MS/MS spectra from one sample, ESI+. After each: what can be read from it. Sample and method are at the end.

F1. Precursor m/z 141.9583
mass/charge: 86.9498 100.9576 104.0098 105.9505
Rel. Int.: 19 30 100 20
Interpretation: Likely inorganic or metal-containing ion. This scan alone may not settle the call. Estimated probability 0.78. Elutes at 0.2 min. Collision energy 15.

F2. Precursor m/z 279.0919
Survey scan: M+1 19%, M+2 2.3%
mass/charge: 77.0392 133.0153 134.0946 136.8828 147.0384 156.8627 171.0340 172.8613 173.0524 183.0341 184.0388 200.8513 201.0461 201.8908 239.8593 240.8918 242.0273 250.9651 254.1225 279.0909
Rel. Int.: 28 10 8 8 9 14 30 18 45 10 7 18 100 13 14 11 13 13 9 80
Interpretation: [M+H]+ of C18H15OP, probably Triphenylphosphine oxide, O=P(c1ccccc1)(c1ccccc1)c1ccccc1. Likely class: Benzene and substituted derivatives. Estimated probability 0.87. Elutes at 2.9 min. Collision energy 15.
Structure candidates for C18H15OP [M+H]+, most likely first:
87% Triphenylphosphine oxide, O=P(c1ccccc1)(c1ccccc1)c1ccccc1
4% 2-diphenylphosphanylphenol, Oc1ccccc1P(c1ccccc1)c1ccccc1
9% something else
Peak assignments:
201.0461: C12H10OP+ loss of C6H6
279.0909: precursor

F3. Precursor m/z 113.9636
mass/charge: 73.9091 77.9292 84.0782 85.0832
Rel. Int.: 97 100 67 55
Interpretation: Likely inorganic or metal-containing ion. This scan alone may not settle the call. Estimated probability 0.78. Elutes at 3.8 min. Collision energy 15.

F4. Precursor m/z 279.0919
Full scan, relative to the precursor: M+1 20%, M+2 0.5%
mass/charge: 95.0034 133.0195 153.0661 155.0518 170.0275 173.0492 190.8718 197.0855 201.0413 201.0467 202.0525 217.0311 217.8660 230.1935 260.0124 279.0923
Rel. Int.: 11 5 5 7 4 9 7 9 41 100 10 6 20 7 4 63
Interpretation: C18H16OP+; most likely C18H15OP as [M+H]+. No structure assigned. Likely class: Benzene and substituted derivatives. This scan alone may not settle the call. Estimated probability 0.93. Elutes at 4.4 min. Collision energy 15.
Structure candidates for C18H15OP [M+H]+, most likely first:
10% Triphenylphosphine oxide, O=P(c1ccccc1)(c1ccccc1)c1ccccc1
90% something else
Peak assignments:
201.0467: C12H10OP+ loss of C6H6
279.0923: precursor

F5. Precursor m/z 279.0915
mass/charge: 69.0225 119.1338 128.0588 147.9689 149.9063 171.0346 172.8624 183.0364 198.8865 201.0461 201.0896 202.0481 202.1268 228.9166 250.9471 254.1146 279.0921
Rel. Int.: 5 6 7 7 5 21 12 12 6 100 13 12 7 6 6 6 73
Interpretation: [M+H]+ of C18H15OP, probably Triphenylphosphine oxide, O=P(c1ccccc1)(c1ccccc1)c1ccccc1. Likely class: Benzene and substituted derivatives. Estimated probability 0.71. Elutes at 4.5 min. Collision energy 15.
Structure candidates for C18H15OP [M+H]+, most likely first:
71% Triphenylphosphine oxide, O=P(c1ccccc1)(c1ccccc1)c1ccccc1
29% something else
Peak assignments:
201.0461: C12H10OP+ loss of C6H6
279.0921: precursor

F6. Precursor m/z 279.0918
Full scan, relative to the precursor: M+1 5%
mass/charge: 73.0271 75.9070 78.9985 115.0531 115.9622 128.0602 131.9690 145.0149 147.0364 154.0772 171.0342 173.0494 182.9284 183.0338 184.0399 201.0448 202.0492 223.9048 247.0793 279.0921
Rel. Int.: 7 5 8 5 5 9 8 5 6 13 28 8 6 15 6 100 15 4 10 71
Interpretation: Tentatively Triphenylphosphine oxide, O=P(c1ccccc1)(c1ccccc1)c1ccccc1 (C18H15OP, [M+H]+). Likely class: Benzene and substituted derivatives. Estimated probability 0.68. Elutes at 4.5 min. Collision energy 15.
Structure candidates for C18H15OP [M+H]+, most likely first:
68% Triphenylphosphine oxide, O=P(c1ccccc1)(c1ccccc1)c1ccccc1
32% something else
Peak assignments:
201.0448: C12H10OP+ loss of C6H6
279.0921: precursor

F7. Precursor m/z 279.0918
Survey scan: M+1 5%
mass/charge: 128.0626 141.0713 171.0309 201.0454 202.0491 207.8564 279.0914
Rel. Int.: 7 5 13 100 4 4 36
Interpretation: [M+H]+ of C18H15OP, probably Triphenylphosphine oxide, O=P(c1ccccc1)(c1ccccc1)c1ccccc1. Likely class: Benzene and substituted derivatives. Estimated probability 0.71. Elutes at 4.5 min. Collision energy 15.
Structure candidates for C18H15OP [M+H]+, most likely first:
71% Triphenylphosphine oxide, O=P(c1ccccc1)(c1ccccc1)c1ccccc1
29% something else
Peak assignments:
201.0454: C12H10OP+ loss of C6H6
279.0914: precursor

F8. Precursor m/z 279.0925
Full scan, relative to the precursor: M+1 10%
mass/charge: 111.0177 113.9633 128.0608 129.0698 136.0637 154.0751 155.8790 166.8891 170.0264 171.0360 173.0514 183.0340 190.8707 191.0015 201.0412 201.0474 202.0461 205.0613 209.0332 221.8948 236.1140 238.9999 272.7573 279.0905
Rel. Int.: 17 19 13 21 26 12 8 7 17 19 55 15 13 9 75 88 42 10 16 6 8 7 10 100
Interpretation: Triphenylphosphine oxide, O=P(c1ccccc1)(c1ccccc1)c1ccccc1; C18H15OP, [M+H]+. No standard was run. Elutes at 4.6 min. Collision energy 15.

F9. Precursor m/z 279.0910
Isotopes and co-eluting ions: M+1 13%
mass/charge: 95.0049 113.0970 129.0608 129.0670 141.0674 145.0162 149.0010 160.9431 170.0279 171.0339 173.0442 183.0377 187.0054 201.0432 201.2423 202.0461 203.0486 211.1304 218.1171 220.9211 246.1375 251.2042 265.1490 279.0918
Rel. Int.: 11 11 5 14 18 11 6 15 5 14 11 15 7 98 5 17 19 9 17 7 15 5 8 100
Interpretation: Triphenylphosphine oxide, O=P(c1ccccc1)(c1ccccc1)c1ccccc1; C18H15OP, [M+H]+. No standard was run. Elutes at 4.7 min. Collision energy 15.

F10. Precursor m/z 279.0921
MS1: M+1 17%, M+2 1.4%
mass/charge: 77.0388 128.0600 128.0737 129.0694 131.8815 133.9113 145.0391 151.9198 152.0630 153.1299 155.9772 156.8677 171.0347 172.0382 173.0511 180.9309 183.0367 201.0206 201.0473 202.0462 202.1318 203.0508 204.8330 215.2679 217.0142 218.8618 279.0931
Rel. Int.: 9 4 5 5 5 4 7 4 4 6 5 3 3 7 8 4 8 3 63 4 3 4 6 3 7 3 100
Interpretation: Tentatively Triphenylphosphine oxide, O=P(c1ccccc1)(c1ccccc1)c1ccccc1 (C18H15OP, [M+H]+). Estimated probability 0.62. Elutes at 5.0 min. Collision energy 15.
Structure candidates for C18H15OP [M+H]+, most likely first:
62% Triphenylphosphine oxide, O=P(c1ccccc1)(c1ccccc1)c1ccccc1
38% something else
Peak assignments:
201.0473: C12H10OP+ loss of C6H6
279.0931: precursor

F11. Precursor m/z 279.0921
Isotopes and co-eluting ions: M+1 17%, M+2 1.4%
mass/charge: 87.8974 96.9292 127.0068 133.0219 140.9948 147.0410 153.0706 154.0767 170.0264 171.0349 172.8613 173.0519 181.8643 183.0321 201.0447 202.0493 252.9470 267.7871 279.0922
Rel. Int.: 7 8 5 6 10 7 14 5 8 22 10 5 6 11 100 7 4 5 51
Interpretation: C18H16OP+; most likely C18H15OP as [M+H]+. No structure assigned. Likely class: Benzene and substituted derivatives. This scan alone may not settle the call. Estimated probability 0.93. Elutes at 5.0 min. Collision energy 15.
Structure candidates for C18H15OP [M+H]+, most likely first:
10% Triphenylphosphine oxide, O=P(c1ccccc1)(c1ccccc1)c1ccccc1
90% something else
Peak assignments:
201.0447: C12H10OP+ loss of C6H6
279.0922: precursor

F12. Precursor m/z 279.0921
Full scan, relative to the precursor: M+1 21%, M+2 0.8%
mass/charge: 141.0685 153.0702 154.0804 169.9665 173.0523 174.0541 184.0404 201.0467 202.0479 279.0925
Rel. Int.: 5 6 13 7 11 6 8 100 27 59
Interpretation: C18H16OP+; most likely C18H15OP as [M+H]+. No structure assigned. Likely class: Benzene and substituted derivatives. This scan alone may not settle the call. Estimated probability 0.93. Elutes at 6.0 min. Collision energy 15.
Structure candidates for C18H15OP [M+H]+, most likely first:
10% Triphenylphosphine oxide, O=P(c1ccccc1)(c1ccccc1)c1ccccc1
90% something else
Peak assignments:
201.0467: C12H10OP+ loss of C6H6
279.0925: precursor

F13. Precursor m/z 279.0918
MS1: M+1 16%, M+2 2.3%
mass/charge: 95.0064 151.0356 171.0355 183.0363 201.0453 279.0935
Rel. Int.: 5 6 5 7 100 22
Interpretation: [M+H]+ of C18H15OP, probably Triphenylphosphine oxide, O=P(c1ccccc1)(c1ccccc1)c1ccccc1. Likely class: Benzene and substituted derivatives. Estimated probability 0.71. Elutes at 6.4 min. Collision energy 15.
Structure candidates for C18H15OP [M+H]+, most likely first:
71% Triphenylphosphine oxide, O=P(c1ccccc1)(c1ccccc1)c1ccccc1
29% something else
Peak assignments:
201.0453: C12H10OP+ loss of C6H6
279.0935: precursor

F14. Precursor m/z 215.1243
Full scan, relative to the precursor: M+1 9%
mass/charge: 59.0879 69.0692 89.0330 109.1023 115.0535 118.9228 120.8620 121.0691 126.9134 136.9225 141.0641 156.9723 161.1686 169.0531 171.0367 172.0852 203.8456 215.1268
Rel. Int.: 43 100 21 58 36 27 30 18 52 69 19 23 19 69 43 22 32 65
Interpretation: No confident formula. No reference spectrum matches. Elutes at 6.4 min. Collision energy 15.

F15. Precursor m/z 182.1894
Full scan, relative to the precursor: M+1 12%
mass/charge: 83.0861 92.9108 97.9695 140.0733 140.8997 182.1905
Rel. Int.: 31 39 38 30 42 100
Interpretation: The ion is C12H24N+. This scan alone may not settle the call. Much of the strong signal is not assigned to this ion. Elutes at 7.2 min. Collision energy 15.

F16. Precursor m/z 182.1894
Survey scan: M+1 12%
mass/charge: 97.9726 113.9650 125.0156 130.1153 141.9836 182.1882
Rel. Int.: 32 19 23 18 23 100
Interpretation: Tentative composition C12H24N+. This scan alone may not settle the call. Much of the strong signal is not assigned to this ion. Elutes at 7.2 min. Collision energy 15.

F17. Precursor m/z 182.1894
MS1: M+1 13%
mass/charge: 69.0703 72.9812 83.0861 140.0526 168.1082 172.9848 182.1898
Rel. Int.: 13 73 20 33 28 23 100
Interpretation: Tentative composition C12H24N+. Much of the strong signal is not assigned to this ion. Elutes at 7.2 min. Collision energy 15.

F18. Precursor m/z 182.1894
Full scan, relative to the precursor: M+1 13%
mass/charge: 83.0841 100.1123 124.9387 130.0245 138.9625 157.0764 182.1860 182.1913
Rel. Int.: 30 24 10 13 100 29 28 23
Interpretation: Tentative composition C12H24N+. Much of the strong signal is not assigned to this ion. Elutes at 7.2 min. Collision energy 15.

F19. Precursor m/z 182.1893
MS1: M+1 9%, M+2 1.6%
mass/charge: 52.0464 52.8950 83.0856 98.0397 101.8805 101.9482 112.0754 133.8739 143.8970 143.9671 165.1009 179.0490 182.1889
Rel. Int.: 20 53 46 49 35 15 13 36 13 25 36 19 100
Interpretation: The ion is C12H24N+. This scan alone may not settle the call. Much of the strong signal is not assigned to this ion. Elutes at 7.2 min. Collision energy 15.

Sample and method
Instrument: Waters SYNAPT G2-S
